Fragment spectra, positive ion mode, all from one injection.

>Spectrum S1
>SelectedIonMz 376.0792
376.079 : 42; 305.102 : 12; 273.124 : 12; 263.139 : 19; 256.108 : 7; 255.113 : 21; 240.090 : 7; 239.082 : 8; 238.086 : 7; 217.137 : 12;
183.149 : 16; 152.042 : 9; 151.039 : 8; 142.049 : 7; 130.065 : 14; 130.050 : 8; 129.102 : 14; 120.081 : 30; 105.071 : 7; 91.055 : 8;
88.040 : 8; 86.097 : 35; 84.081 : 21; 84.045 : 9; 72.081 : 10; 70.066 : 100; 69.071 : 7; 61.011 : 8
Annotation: Fragments with one fitting formula: 151.039 C8H7O3+, 130.065 C9H8N+, 130.050 C5H8NO3+, 129.102 C6H13N2O+, 120.081 C8H10N+, 105.071 C8H9+, 88.040 C3H6NO2+, 86.097 C5H12N+, 84.081 C5H10N+, 84.045 C4H6NO+. Possible markers: 120.081 (phenylalanine immonium), 86.097 (leucine or isoleucine immonium), 84.081 (lysine or pipecolate immonium). No formula scored well. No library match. CE 27.5.

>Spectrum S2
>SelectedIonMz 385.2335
385.234 : 21 [C19H33N2O6+ precursor]; 221.154 : 25 [C14H21O2+]; 203.143 : 44 [C14H19O+]; 175.148 : 24 [C13H19+]; 165.127 : 16 [C11H17O+]; 148.076 : 19 [C9H10NO+]; 147.117 : 40 [C11H15+]; 147.076 : 57 [C5H11N2O3+]; 145.101 : 18 [C11H13+]; 133.101 : 21 [C10H13+];
130.050 : 93 [C5H8NO3+]; 129.066 : 71 [C5H9N2O2+]; 123.081 : 48 [C8H11O+]; 119.086 : 39 [C9H11+]; 111.081 : 25 [C7H11O+]; 107.086 : 26 [C8H11+]; 105.070 : 53 [C8H9+]; 101.071 : 23 [C4H9N2O+]; 95.086 : 23 [C7H11+]; 93.070 : 37 [C7H9+];
91.055 : 19 [C7H7+]; 84.045 : 100 [C4H6NO+]; 83.086 : 19 [C6H11+]; 83.061 : 33 [C4H7N2+]; 81.071 : 28 [C6H9+]; 79.055 : 15 [C6H7+]; 71.050 : 27 [C4H7O+]; 70.066 : 23 [C4H8N+]
Annotation: Tentative composition C19H33N2O6+. Class: Carboxylic acids and derivatives. (p = 0.67). CE 27.5.

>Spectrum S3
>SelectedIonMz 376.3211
376.322 : 39 [C24H42NO2+ precursor]; 289.216 : 6; 278.248 : 22 [C18H32NO+ (C6H10O lost)]; 271.206 : 6; 224.201 : 8 [C14H26NO+]; 191.143 : 7 [C13H19O+]; 184.133 : 6 [C10H18NO2+]; 173.133 : 6 [C13H17+]; 165.128 : 64 [C11H17O+]; 156.139 : 6 [C9H18NO+];
131.086 : 5 [C10H11+]; 109.065 : 18 [C7H9O+]; 107.086 : 8 [C8H11+]; 105.070 : 7 [C8H9+]; 95.086 : 15 [C7H11+]; 95.050 : 13 [C6H7O+]; 93.070 : 11 [C7H9+]; 91.055 : 7 [C7H7+]; 88.113 : 100 [C5H14N+]; 86.097 : 13 [C5H12N+];
81.071 : 13 [C6H9+]; 79.055 : 7 [C6H7+]; 71.086 : 37 [C5H11+]; 70.018 : 5; 69.071 : 14 [C5H9+]; 67.055 : 9 [C5H7+]; 57.071 : 7 [C4H9+]; 55.055 : 7 [C4H7+]
Annotation: Ion C24H42NO2+, likely [M+H]+ of C24H41NO2; structure open. (p = 0.75). CE 27.5.

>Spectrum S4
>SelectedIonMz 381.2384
381.235 : 22 [C20H33N2O5+ precursor]; 235.169 : 27 [C15H23O2+]; 217.159 : 69 [C15H21O+]; 199.148 : 23 [C15H19+]; 175.148 : 37 [C13H19+]; 159.117 : 33 [C12H15+]; 157.101 : 16 [C12H13+]; 147.117 : 18 [C11H15+]; 147.076 : 61 [C5H11N2O3+]; 135.117 : 16 [C10H15+];
133.101 : 29 [C10H13+]; 130.050 : 96 [C5H8NO3+]; 129.066 : 37 [C5H9N2O2+]; 121.065 : 16 [C8H9O+]; 119.086 : 38 [C9H11+]; 109.101 : 17 [C8H13+]; 107.086 : 31 [C8H11+]; 105.070 : 39 [C8H9+]; 101.072 : 18 [C4H9N2O+]; 95.086 : 32 [C7H11+];
93.070 : 38 [C7H9+]; 91.055 : 21 [C7H7+]; 84.045 : 100 [C4H6NO+]; 83.061 : 18 [C4H7N2+]; 81.071 : 43 [C6H9+]; 79.055 : 18 [C6H7+]; 67.055 : 25 [C5H7+]; 55.055 : 22 [C4H7+]
Annotation: Tentative composition C20H33N2O5+. (p = 0.61). CE 27.5.

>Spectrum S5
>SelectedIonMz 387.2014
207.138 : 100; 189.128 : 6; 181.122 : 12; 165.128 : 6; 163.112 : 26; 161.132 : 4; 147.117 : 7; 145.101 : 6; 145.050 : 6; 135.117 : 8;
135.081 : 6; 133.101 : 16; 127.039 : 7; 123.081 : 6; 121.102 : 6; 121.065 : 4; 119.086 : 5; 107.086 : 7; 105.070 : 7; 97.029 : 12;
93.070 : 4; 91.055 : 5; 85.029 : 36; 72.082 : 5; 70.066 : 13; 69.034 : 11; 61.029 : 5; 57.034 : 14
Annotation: Mass differences fit C6H12O6 to 207.138. Fragments with one fitting formula: 165.128 C11H17O+, 163.112 C11H15O+, 147.117 C11H15+, 145.101 C11H13+, 145.050 C6H9O4+, 135.117 C10H15+, 135.081 C9H11O+, 133.101 C10H13+, 127.039 C6H7O3+, 123.081 C8H11O+, 121.102 C9H13+, 107.086 C8H11+, 105.070 C8H9+, 97.029 C5H5O2+, 85.029 C4H5O2+. No formula scored well. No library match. CE 27.5.

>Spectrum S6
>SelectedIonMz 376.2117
376.212 : 100 [C21H30NO5+ precursor]; 302.175 : 11; 201.164 : 52 [C15H21+]; 188.056 : 7 [C7H10NO5+]; 175.148 : 36 [C13H19+]; 173.132 : 7 [C13H17+]; 159.117 : 21 [C12H15+]; 147.117 : 9 [C11H15+]; 145.101 : 34 [C11H13+]; 140.034 : 5 [C6H6NO3+];
133.101 : 24 [C10H13+]; 131.086 : 15 [C10H11+]; 123.117 : 6 [C9H15+]; 121.101 : 7 [C9H13+]; 119.086 : 31 [C9H11+]; 117.070 : 9 [C9H9+]; 114.019 : 8 [C4H4NO3+]; 110.060 : 6 [C6H8NO+]; 109.102 : 6 [C8H13+]; 107.086 : 10 [C8H11+];
105.070 : 35 [C8H9+]; 95.086 : 11 [C7H11+]; 94.029 : 6 [C5H4NO+]; 93.070 : 7 [C7H9+]; 91.055 : 11 [C7H7+]; 81.071 : 13 [C6H9+]; 79.055 : 6 [C6H7+]; 69.071 : 12 [C5H9+]
Annotation: Ion C21H30NO5+, likely [M+H]+ of C21H29NO5; structure open. (p = 0.79). CE 27.5.

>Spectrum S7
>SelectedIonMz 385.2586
351.253 : 70; 305.211 : 22 [C19H29O3+ (C2H8O3 lost)]; 289.217 : 15 [C19H29O2+ (C2H8O4 lost)]; 181.122 : 100 [C11H17O2+]; 165.128 : 19 [C11H17O+]; 149.096 : 15 [C10H13O+]; 135.081 : 10 [C9H11O+]; 131.086 : 14 [C10H11+]; 123.044 : 13 [C7H7O2+]; 121.102 : 15 [C9H13+];
121.065 : 15 [C8H9O+]; 119.086 : 11 [C9H11+]; 111.044 : 16 [C6H7O2+]; 109.065 : 19 [C7H9O+]; 107.086 : 11 [C8H11+]; 105.070 : 16 [C8H9+]; 97.065 : 10 [C6H9O+]; 97.029 : 14 [C5H5O2+]; 95.086 : 21 [C7H11+]; 95.050 : 14 [C6H7O+];
93.071 : 32 [C7H9+]; 91.055 : 17 [C7H7+]; 81.071 : 24 [C6H9+]; 79.055 : 20 [C6H7+]; 71.086 : 16 [C5H11+]; 69.071 : 11 [C5H9+]; 67.055 : 27 [C5H7+]; 55.055 : 12 [C4H7+]
Annotation: Ion C21H37O6+, likely [M+H]+ of C21H36O6; structure open. (p = 0.80). CE 27.5.

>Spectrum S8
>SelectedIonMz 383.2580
383.258 : 100 [C25H35O3+ precursor]; 221.153 : 74 [C14H21O2+]; 203.143 : 31 [C14H19O+]; 165.091 : 38 [C10H13O2+]; 161.096 : 27 [C11H13O+]; 157.101 : 52 [C12H13+]; 151.075 : 41 [C9H11O2+]; 149.096 : 31 [C10H13O+]; 147.080 : 27 [C10H11O+]; 145.101 : 41 [C11H13+];
143.085 : 32 [C11H11+]; 142.078 : 23 [C11H10+•]; 135.080 : 32 [C9H11O+]; 133.101 : 36 [C10H13+]; 131.086 : 39 [C10H11+]; 123.081 : 37 [C8H11O+]; 121.101 : 56 [C9H13+]; 119.086 : 70 [C9H11+]; 109.065 : 25 [C7H9O+]; 107.086 : 55 [C8H11+];
105.070 : 90 [C8H9+]; 95.086 : 47 [C7H11+]; 95.050 : 34 [C6H7O+]; 93.070 : 97 [C7H9+]; 91.055 : 47 [C7H7+]; 81.071 : 43 [C6H9+]; 79.055 : 37 [C6H7+]; 67.055 : 28 [C5H7+]
Annotation: Ion C25H35O3+, likely [M+H]+ of C25H34O3; structure open. Class: Prenol lipids. (p = 0.74). CE 27.5.
Ranked candidates for C25H34O3 [M+H]+: 5,6-epoxy-3-hydroxy-5,6-dihydro-12'-apo-beta-caroten-12'-al, CC(C=O)=CC=CC=C(C)C=CC=C(C)C=CC12OC1(C)CC(O)CC2(C)C (0.25) | CC(C=O)=CC=CC=C(C)C=CC=C(C)C=C=C1C(C)(C)CC(O)CC1(C)O (0.04) | CC(C=CC=C(C)C=CC1=C(C)C(=O)C(O)CC1(C)C)=CC=CC=C(C)CO (in silico) (0.03) | not listed (0.68)

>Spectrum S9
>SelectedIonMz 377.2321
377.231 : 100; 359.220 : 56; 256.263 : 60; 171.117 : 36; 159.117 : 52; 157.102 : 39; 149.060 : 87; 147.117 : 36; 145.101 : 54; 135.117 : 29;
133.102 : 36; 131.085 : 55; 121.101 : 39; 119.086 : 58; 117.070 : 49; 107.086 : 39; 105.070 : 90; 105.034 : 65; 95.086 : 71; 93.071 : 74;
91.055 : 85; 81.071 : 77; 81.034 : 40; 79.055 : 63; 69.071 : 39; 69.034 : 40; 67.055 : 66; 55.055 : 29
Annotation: Fragments with one fitting formula: 171.117 C13H15+, 159.117 C12H15+, 157.102 C12H13+, 147.117 C11H15+, 145.101 C11H13+, 133.102 C10H13+, 121.101 C9H13+, 119.086 C9H11+, 117.070 C9H9+, 107.086 C8H11+, 105.070 C8H9+, 95.086 C7H11+, 93.071 C7H9+, 79.055 C6H7+. No formula scored well. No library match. CE 27.5.

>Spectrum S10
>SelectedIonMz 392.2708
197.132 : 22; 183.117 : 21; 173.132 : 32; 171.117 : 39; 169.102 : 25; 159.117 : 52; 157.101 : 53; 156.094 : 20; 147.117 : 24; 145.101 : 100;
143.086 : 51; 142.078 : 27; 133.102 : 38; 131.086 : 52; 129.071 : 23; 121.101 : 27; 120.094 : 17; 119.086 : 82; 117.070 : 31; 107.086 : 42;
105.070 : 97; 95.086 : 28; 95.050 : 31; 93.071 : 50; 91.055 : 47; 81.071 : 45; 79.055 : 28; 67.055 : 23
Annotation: Fragments with one fitting formula: 173.132 C13H17+, 171.117 C13H15+, 169.102 C13H13+, 159.117 C12H15+, 157.101 C12H13+, 147.117 C11H15+, 145.101 C11H13+, 143.086 C11H11+, 133.102 C10H13+, 131.086 C10H11+, 129.071 C10H9+, 121.101 C9H13+, 119.086 C9H11+, 117.070 C9H9+, 107.086 C8H11+, 105.070 C8H9+, 95.086 C7H11+, 95.050 C6H7O+, 93.071 C7H9+, 91.055 C7H7+, 81.071 C6H9+. Possible markers: 91.055 (benzyl or tropylium). No formula scored well. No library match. CE 27.5.

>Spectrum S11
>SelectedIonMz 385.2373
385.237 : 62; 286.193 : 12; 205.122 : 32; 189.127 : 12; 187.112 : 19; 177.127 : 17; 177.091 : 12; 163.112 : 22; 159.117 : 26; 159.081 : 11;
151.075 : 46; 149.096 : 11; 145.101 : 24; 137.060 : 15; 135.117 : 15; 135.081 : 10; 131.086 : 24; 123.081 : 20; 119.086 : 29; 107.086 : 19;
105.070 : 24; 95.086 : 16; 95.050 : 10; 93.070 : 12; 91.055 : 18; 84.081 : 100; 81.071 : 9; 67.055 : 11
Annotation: Fragments with one fitting formula: 159.117 C12H15+, 159.081 C11H11O+, 149.096 C10H13O+, 145.101 C11H13+, 137.060 C8H9O2+, 135.117 C10H15+, 135.081 C9H11O+, 131.086 C10H11+, 123.081 C8H11O+, 119.086 C9H11+, 107.086 C8H11+, 105.070 C8H9+, 95.086 C7H11+, 95.050 C6H7O+, 93.070 C7H9+, 91.055 C7H7+, 84.081 C5H10N+, 81.071 C6H9+. Possible markers: 91.055 (benzyl or tropylium), 84.081 (lysine or pipecolate immonium). No formula scored well. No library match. CE 27.5.

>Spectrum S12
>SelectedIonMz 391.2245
237.221 : 21 [C16H29O+]; 219.211 : 9 [C16H27+]; 155.010 : 100 [C3H8O5P+]; 149.133 : 4 [C11H17+]; 149.023 : 13 [C8H5O3+]; 137.133 : 5 [C10H17+]; 135.117 : 13 [C10H15+]; 123.117 : 5 [C9H15+]; 121.101 : 17 [C9H13+]; 111.117 : 5 [C8H15+];
111.081 : 4 [C7H11O+]; 109.101 : 7 [C8H13+]; 107.086 : 9 [C8H11+]; 98.985 : 92 [H4O4P+]; 97.102 : 18 [C7H13+]; 97.065 : 7 [C6H9O+]; 95.086 : 15 [C7H11+]; 93.071 : 13 [C7H9+]; 83.086 : 25 [C6H11+]; 81.071 : 24 [C6H9+];
79.055 : 12 [C6H7+]; 71.086 : 7 [C5H11+]; 69.071 : 30 [C5H9+]; 67.055 : 19 [C5H7+]; 57.071 : 11 [C4H9+]; 57.034 : 7 [C3H5O+]; 55.055 : 25 [C4H7+]; 55.019 : 8 [C3H3O+]
Annotation: Tentative composition C19H36O6P+. (p = 0.56). CE 27.5.

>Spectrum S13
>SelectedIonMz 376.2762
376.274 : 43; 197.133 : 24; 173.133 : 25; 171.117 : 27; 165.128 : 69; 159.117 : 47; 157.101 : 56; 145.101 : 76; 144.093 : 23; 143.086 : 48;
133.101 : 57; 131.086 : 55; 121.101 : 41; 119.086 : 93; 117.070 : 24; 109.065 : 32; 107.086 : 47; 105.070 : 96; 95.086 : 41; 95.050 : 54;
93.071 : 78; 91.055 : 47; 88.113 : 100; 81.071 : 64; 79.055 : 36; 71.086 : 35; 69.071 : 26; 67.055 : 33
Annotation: Fragments with one fitting formula: 173.133 C13H17+, 171.117 C13H15+, 165.128 C11H17O+, 159.117 C12H15+, 157.101 C12H13+, 145.101 C11H13+, 143.086 C11H11+, 133.101 C10H13+, 131.086 C10H11+, 121.101 C9H13+, 119.086 C9H11+, 117.070 C9H9+, 109.065 C7H9O+, 107.086 C8H11+, 105.070 C8H9+, 95.086 C7H11+, 95.050 C6H7O+, 93.071 C7H9+, 91.055 C7H7+, 88.113 C5H14N+. Possible markers: 91.055 (benzyl or tropylium). No formula scored well. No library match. CE 27.5.

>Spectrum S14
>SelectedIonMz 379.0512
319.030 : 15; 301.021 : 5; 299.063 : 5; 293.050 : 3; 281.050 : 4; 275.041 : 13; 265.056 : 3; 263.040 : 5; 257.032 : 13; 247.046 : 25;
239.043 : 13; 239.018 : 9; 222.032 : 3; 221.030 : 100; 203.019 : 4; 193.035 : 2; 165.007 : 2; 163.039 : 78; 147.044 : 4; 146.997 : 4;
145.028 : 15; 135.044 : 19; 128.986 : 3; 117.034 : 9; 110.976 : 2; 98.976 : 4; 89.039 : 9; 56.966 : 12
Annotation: Probably not a sample metabolite as such: calcium adduct ion, CaC14H17N3O5S+. (p = 0.52). CE 27.5.

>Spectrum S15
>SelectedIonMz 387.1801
119.050 : 2; 106.074 : 1; 105.070 : 100 [C8H9+]; 103.055 : 2; 95.050 : 1; 79.055 : 5 [C6H7+]
Annotation: Tentative composition C22H27O6+. (p = 0.86). CE 27.5.

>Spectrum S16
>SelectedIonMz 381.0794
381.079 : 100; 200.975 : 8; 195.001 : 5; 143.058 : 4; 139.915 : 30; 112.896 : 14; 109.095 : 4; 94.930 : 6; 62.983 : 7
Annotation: Likely inorganic or metal-containing ion. (p = 0.65). CE 27.5.

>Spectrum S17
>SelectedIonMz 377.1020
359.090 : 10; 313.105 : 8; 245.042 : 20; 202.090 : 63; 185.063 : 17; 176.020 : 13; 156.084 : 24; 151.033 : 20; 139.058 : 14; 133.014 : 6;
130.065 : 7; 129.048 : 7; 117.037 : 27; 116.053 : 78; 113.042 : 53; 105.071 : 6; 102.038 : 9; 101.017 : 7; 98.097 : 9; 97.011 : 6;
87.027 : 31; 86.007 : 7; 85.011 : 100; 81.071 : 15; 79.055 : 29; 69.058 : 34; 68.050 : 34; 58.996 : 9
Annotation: Fragments with one fitting formula: 130.065 C9H8N+, 105.071 C8H9+, 98.097 C6H12N+, 81.071 C6H9+. No formula scored well. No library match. CE 27.5.

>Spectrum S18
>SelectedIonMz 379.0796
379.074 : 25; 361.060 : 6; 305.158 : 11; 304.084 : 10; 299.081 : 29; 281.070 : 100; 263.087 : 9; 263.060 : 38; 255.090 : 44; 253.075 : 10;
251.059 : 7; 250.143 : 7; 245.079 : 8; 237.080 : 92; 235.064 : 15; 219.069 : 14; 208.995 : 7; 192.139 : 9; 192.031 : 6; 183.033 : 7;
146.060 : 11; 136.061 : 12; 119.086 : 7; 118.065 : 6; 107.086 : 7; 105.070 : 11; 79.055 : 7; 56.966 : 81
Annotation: Fragments with one fitting formula: 146.060 C9H8NO+, 119.086 C9H11+, 118.065 C8H8N+, 107.086 C8H11+, 105.070 C8H9+. No formula scored well. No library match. CE 27.5.

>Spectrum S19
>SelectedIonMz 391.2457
391.245 : 100 [C21H36NaO5+ precursor]; 373.274 : 1; 317.247 : 3 [C21H33O2+ (H3NaO3 lost)]; 180.094 : 1; 167.034 : 3 [C8H7O4+]; 165.127 : 4 [C11H17O+]; 149.024 : 24 [C8H5O3+]; 145.101 : 2 [C11H13+]; 133.101 : 2 [C10H13+]; 131.085 : 2 [C10H11+];
123.117 : 1 [C9H15+]; 121.101 : 2 [C9H13+]; 121.065 : 3 [C8H9O+]; 119.086 : 4 [C9H11+]; 109.065 : 2 [C7H9O+]; 107.086 : 2 [C8H11+]; 105.070 : 4 [C8H9+]; 95.086 : 3 [C7H11+]; 95.049 : 2 [C6H7O+]; 93.071 : 5 [C7H9+];
81.070 : 5 [C6H9+]; 79.054 : 1 [C6H7+]; 71.086 : 4 [C5H11+]; 70.066 : 1; 69.071 : 3 [C5H9+]; 67.055 : 2 [C5H7+]; 57.071 : 2 [C4H9+]; 57.034 : 2 [C3H5O+]
Annotation: Tentative composition C21H36NaO5+. (p = 0.59). CE 27.5.

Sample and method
Source given for the study: Raphanus sativus
Mass spectrometer: Q Exactive
Study: Reference metabolome of Raphanus sativus, several tissues, redundant spectra removed
